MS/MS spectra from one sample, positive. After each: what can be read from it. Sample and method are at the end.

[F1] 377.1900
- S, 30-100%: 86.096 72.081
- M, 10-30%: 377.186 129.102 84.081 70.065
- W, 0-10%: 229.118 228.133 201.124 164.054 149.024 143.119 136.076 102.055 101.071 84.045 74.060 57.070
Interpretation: Fragments with one fitting formula: 143.119 C7H15N2O+, 136.076 C8H10NO+, 102.055 C4H8NO2+, 86.096 C5H12N+, 84.081 C5H10N+, 74.060 C3H8NO+, 72.081 C4H10N+, 70.065 C4H8N+, 57.070 C4H9+. Possible markers: 86.096 (leucine or isoleucine immonium), 84.081 (lysine or pipecolate immonium), 70.065 (proline immonium). No formula scored well. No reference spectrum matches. Observed at 1.3 min.

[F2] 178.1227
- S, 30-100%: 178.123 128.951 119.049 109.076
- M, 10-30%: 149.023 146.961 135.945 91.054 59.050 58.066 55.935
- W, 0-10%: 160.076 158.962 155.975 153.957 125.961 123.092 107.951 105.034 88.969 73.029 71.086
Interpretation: Tentatively trimethyl(phenacyl)azanium, C[N+](C)(C)CC(=O)c1ccccc1 (C11H16NO, [M]+). Observed at 1.3 min.

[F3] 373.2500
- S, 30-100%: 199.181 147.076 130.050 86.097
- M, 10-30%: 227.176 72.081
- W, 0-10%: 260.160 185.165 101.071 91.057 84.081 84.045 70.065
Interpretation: Fragments with one fitting formula: 147.076 C5H11N2O3+, 130.050 C5H8NO3+, 101.071 C4H9N2O+, 86.097 C5H12N+, 84.081 C5H10N+, 84.045 C4H6NO+, 72.081 C4H10N+, 70.065 C4H8N+. Possible markers: 86.097 (leucine or isoleucine immonium). Candidate ion formulas, none certain: C22H33N2O3+, score 0.10. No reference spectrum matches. Observed at 1.3 min.

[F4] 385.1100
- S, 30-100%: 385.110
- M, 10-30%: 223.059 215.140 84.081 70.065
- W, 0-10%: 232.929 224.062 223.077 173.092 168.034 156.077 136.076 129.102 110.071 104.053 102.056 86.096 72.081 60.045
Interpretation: Losses from the precursor: C6H10O5 to 223.059. Fragments with one fitting formula: 173.092 C7H13N2O3+, 136.076 C8H10NO+, 110.071 C5H8N3+, 102.056 C4H8NO2+, 86.096 C5H12N+, 84.081 C5H10N+, 72.081 C4H10N+, 70.065 C4H8N+, 60.045 C2H6NO+. Possible markers: 136.076 (tyrosine immonium), 110.071 (histidine immonium), 86.096 (leucine or isoleucine immonium). No formula scored well. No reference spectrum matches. Observed at 1.4 min.

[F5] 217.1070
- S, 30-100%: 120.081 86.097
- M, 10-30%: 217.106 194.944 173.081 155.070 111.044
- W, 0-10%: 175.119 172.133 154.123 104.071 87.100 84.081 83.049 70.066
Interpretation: Fragments with one fitting formula: 120.081 C8H10N+, 86.097 C5H12N+, 84.081 C5H10N+. Possible markers: 120.081 (phenylalanine immonium), 86.097 (leucine or isoleucine immonium). No formula scored well. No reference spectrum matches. Observed at 1.4 min.

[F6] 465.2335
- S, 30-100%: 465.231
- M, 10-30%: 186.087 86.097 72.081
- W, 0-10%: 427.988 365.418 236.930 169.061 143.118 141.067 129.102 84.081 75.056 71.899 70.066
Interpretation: Fragments with one fitting formula: 86.097 C5H12N+, 84.081 C5H10N+, 75.056 C2H7N2O+, 72.081 C4H10N+, 70.066 C4H8N+. Possible markers: 86.097 (leucine or isoleucine immonium), 84.081 (lysine or pipecolate immonium), 70.066 (proline immonium). No formula scored well. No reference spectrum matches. Observed at 1.4 min.

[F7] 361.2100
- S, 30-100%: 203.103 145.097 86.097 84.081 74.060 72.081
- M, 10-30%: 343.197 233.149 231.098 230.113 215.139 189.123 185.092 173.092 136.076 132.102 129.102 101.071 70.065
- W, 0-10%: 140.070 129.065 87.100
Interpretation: Likely formula C15H28N4O6 ([M+H]+, ion C15H29N4O6+). This scan alone may not settle the call. Estimated probability 0.77. Observed at 1.4 min.
Assigned peaks: 70.065 = C4H8N+ | 72.081 = C4H10N+ | 74.060 = C3H8NO+ | 84.081 = C5H10N+ | 86.097 = C5H12N+ | 101.071 = C4H9N2O+ | 129.065 = C5H9N2O2+ | 129.102 = C6H13N2O+ | 132.102 = C6H14NO2+ | 136.076 = C8H10NO+ | 140.070 = C7H10NO2+ | 145.097 = C6H13N2O2+ | 173.092 = C7H13N2O3+ | 185.092 = C8H13N2O3+ | 189.123 = C8H17N2O3+ | 203.103 = C8H15N2O4+ | 215.139 = C10H19N2O3+ | 230.113 = C9H16N3O4+ | 231.098 = C9H15N2O5+ | 233.149 = C10H21N2O4+ | 343.197 = C15H27N4O5+ (H2O lost)

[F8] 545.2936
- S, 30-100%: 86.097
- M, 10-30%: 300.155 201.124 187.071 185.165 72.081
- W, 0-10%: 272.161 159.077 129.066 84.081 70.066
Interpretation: Tentative composition C23H41N6O9+. The call may need more than this one scan. Estimated probability 0.70. Observed at 1.4 min.
Assigned peaks: 70.066 = C4H8N+ | 72.081 = C4H10N+ | 84.081 = C5H10N+ | 86.097 = C5H12N+ | 129.066 = C5H9N2O2+ | 159.077 = C6H11N2O3+ | 185.165 = C10H21N2O+ | 187.071 = C7H11N2O4+ | 201.124 = C9H17N2O3+ | 272.161 = C12H22N3O4+ | 300.155 = C13H22N3O5+

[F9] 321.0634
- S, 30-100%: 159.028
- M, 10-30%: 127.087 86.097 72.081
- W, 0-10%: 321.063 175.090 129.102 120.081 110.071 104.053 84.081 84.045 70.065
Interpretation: Tentatively 5'-Methylthioinosine, CSCC1OC(n2cnc3c(=O)[nH]cnc32)C(O)C1O (C11H14N4O4S, [M+Na]+). Estimated probability 0.52. Observed at 1.4 min.
Assigned peaks: 70.065 = C4H8N+ | 72.081 = C4H10N+ | 84.045 = C4H6NO+ | 84.081 = C5H10N+ | 86.097 = C5H12N+ | 104.053 = C4H10NS+ | 110.071 = C5H8N3+ | 120.081 = C8H10N+ | 127.087 = C6H11N2O+ | 159.028 = C5H4N4NaO+ | 321.063 = precursor
Candidates for C11H14N4O4S [M+Na]+, with the chance of each: 5'-Methylthioinosine, CSCC1OC(n2cnc3c(=O)[nH]cnc32)C(O)C1O, p=52% | CC1(n2cnc3c(=O)[nH]cnc32)OC(CO)C(O)C1S, p=5% | CSC1OC(Cn2cnc3c(=O)[nH]cnc32)C(O)C1O, p=4% | something else, p=39%

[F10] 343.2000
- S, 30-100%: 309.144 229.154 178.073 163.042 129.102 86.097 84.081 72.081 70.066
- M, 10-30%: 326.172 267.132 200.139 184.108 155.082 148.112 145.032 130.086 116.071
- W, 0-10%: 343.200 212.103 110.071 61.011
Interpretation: Likely formula C15H26N4O5 ([M+H]+, ion C15H27N4O5+). Estimated probability 0.76. Observed at 1.4 min.
Assigned peaks: 70.066 = C4H8N+ | 72.081 = C4H10N+ | 84.081 = C5H10N+ | 86.097 = C5H12N+ | 110.071 = C5H8N3+ | 116.071 = C5H10NO2+ | 129.102 = C6H13N2O+ | 130.086 = C6H12NO2+ | 148.112 = C10H14N+ | 155.082 = C7H11N2O2+ | 184.108 = C8H14N3O2+ | 200.139 = C9H18N3O2+ | 212.103 = C9H14N3O3+ | 229.154 = C11H21N2O3+ | 326.172 = C15H24N3O5+ (NH3 lost) | 343.200 = precursor

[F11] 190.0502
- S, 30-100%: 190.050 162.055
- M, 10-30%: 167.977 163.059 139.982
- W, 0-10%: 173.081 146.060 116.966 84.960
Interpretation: [M+H]+ of C10H7NO3, probably Kynurenic acid, O=C(O)c1cc(=O)c2ccccc2[nH]1. Class: Quinolines and derivatives. Estimated probability 0.75. Observed at 1.4 min.
Assigned peaks: 146.060 = C9H8NO+ (CO2 lost) | 162.055 = C9H8NO2+ (CO lost) | 190.050 = precursor
Candidates for C10H7NO3 [M+H]+, with the chance of each: Kynurenic acid, O=C(O)c1cc(=O)c2ccccc2[nH]1, p=75% | something else, p=25%

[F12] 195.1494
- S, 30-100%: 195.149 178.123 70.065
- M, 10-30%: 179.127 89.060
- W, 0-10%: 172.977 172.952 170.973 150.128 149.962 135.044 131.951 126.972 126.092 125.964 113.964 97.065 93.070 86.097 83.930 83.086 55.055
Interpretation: Likely formula C11H15NO ([M+NH4]+, ion C11H19N2O+). This scan alone may not settle the call. Estimated probability 0.81. Observed at 1.4 min.
Assigned peaks: 55.055 = C4H7+ | 70.065 = C4H8N+ | 83.086 = C6H11+ | 86.097 = C5H12N+ | 93.070 = C7H9+ | 97.065 = C6H9O+ (C5H10N2 lost) | 126.092 = C7H12NO+ (C4H7N lost) | 150.128 = C10H16N+ (CH3NO lost) | 178.123 = C11H16NO+ (NH3 lost) | 195.149 = precursor

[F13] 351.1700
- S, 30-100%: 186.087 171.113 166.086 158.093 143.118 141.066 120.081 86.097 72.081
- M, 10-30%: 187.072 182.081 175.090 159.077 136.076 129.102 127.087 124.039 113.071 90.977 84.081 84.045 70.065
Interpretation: Fragments with one fitting formula: 141.066 C6H9N2O2+, 120.081 C8H10N+, 113.071 C5H9N2O+, 86.097 C5H12N+, 84.081 C5H10N+, 84.045 C4H6NO+, 72.081 C4H10N+, 70.065 C4H8N+. Possible markers: 120.081 (phenylalanine immonium), 86.097 (leucine or isoleucine immonium), 84.081 (lysine or pipecolate immonium). Candidate ion formulas, none certain: C13H27N4O5S+, score 0.12. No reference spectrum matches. Observed at 1.4 min.

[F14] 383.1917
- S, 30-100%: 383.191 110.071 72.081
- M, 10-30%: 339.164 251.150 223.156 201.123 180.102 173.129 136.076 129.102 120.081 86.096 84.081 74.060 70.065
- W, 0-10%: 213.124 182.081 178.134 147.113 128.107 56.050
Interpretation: Losses from the precursor: C5H8O4 to 251.150. Fragments with one fitting formula: 120.081 C8H10N+, 86.096 C5H12N+, 84.081 C5H10N+, 74.060 C3H8NO+, 72.081 C4H10N+, 70.065 C4H8N+, 56.050 C3H6N+. Possible markers: 120.081 (phenylalanine immonium), 86.096 (leucine or isoleucine immonium), 84.081 (lysine or pipecolate immonium). No formula scored well. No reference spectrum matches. Observed at 1.4 min.

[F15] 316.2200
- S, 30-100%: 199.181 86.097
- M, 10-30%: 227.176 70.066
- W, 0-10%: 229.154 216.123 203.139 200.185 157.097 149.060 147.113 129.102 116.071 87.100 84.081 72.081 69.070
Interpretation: Fragments with one fitting formula: 116.071 C5H10NO2+, 86.097 C5H12N+, 84.081 C5H10N+, 72.081 C4H10N+, 70.066 C4H8N+. Possible markers: 86.097 (leucine or isoleucine immonium), 70.066 (proline immonium). No formula scored well. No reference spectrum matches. Observed at 1.5 min.

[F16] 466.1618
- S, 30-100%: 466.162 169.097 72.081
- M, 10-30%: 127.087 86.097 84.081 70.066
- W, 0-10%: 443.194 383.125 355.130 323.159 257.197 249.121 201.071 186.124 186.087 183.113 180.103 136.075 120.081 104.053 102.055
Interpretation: Fragments with one fitting formula: 120.081 C8H10N+, 102.055 C4H8NO2+, 86.097 C5H12N+, 84.081 C5H10N+, 72.081 C4H10N+, 70.066 C4H8N+. Possible markers: 86.097 (leucine or isoleucine immonium), 84.081 (lysine or pipecolate immonium), 70.066 (proline immonium). Candidate ion formulas, none certain: C24H24N3O7+, score 0.17. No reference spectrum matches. Observed at 1.5 min.

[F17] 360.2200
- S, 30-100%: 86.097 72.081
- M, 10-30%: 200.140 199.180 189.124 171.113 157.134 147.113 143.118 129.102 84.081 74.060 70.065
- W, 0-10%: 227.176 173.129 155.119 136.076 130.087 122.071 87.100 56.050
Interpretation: Fragments with one fitting formula: 147.113 C6H15N2O2+, 86.097 C5H12N+, 84.081 C5H10N+, 74.060 C3H8NO+, 72.081 C4H10N+, 70.065 C4H8N+, 56.050 C3H6N+. Possible markers: 86.097 (leucine or isoleucine immonium), 84.081 (lysine or pipecolate immonium), 70.065 (proline immonium). No formula scored well. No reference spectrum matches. Observed at 1.5 min.

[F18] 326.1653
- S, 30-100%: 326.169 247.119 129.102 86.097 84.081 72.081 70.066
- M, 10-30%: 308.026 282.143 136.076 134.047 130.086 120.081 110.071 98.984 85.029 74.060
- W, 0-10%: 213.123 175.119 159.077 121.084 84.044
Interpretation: Fragments with one fitting formula: 120.081 C8H10N+, 86.097 C5H12N+, 85.029 C4H5O2+, 84.081 C5H10N+, 84.044 C4H6NO+, 74.060 C3H8NO+, 72.081 C4H10N+, 70.066 C4H8N+. Possible markers: 120.081 (phenylalanine immonium), 86.097 (leucine or isoleucine immonium), 84.081 (lysine or pipecolate immonium). No formula scored well. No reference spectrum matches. Observed at 1.5 min.

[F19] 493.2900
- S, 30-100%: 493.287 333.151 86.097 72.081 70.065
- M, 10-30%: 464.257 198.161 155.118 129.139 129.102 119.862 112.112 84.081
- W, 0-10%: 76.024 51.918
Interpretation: Fragments with one fitting formula: 155.118 C8H15N2O+, 129.139 C7H17N2+, 112.112 C7H14N+, 86.097 C5H12N+, 84.081 C5H10N+, 72.081 C4H10N+, 70.065 C4H8N+. Possible markers: 86.097 (leucine or isoleucine immonium), 84.081 (lysine or pipecolate immonium), 70.065 (proline immonium). No formula scored well. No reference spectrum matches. Observed at 1.5 min.

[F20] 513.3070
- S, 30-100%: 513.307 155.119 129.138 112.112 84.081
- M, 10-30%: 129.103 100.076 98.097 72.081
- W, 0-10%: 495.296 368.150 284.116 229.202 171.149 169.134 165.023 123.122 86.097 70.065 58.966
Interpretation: Losses from the precursor: H2O to 495.296. Fragments with one fitting formula: 155.119 C8H15N2O+, 129.138 C7H17N2+, 129.103 C6H13N2O+, 112.112 C7H14N+, 98.097 C6H12N+, 86.097 C5H12N+, 84.081 C5H10N+, 72.081 C4H10N+, 70.065 C4H8N+. Possible markers: 84.081 (lysine or pipecolate immonium). Candidate ion formulas, none certain: C28H41N4O5+, score 0.22. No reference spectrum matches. Observed at 1.5 min.

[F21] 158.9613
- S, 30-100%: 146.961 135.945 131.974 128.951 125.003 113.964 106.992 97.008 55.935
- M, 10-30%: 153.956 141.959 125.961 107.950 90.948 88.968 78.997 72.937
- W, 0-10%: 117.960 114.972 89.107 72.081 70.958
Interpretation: Likely inorganic or metal-containing ion. Estimated probability 0.80. Observed at 1.5 min.

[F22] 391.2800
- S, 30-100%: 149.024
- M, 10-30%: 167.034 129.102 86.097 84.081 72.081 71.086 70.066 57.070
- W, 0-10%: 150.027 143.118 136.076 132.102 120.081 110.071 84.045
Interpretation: Fragments with one fitting formula: 120.081 C8H10N+, 110.071 C5H8N3+, 86.097 C5H12N+, 84.081 C5H10N+, 84.045 C4H6NO+, 72.081 C4H10N+, 71.086 C5H11+, 70.066 C4H8N+, 57.070 C4H9+. Possible markers: 86.097 (leucine or isoleucine immonium), 84.081 (lysine or pipecolate immonium). No formula scored well. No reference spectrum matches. Observed at 1.5 min.

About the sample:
Organism: Rattus norvegicus
Acquired on: Q Exactive
Study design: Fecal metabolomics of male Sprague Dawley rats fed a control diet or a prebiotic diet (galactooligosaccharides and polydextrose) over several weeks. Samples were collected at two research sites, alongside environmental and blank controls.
Material: feces
Study: ONR RatStudy
Accession: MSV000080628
